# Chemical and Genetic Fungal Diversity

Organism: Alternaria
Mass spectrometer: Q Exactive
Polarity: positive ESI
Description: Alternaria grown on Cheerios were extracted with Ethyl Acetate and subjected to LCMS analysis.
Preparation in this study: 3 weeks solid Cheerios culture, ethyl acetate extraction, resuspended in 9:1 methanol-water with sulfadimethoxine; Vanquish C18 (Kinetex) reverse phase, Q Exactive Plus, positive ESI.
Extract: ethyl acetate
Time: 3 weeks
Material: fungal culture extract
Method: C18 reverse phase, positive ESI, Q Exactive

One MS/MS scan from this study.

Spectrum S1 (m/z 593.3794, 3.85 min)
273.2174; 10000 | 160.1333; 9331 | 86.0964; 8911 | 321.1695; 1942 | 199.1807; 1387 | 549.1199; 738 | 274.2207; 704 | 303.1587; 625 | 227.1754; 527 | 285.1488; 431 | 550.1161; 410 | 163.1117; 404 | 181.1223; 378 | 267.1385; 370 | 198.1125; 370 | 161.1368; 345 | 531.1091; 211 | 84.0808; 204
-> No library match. Formula candidates: C32H53N2O8+ 0.65. If C32H53N2O8+: main product ions: 321.1695 C18H25O5+, 303.1587 C18H23O4+, 285.1488 C18H21O3+, 273.2174 C14H29N2O3+, 227.1754 C12H23N2O2+, 199.1807 C11H23N2O+, 163.1117 C11H15O+, 160.1333 C8H18NO2+, 86.0964 C5H12N+.
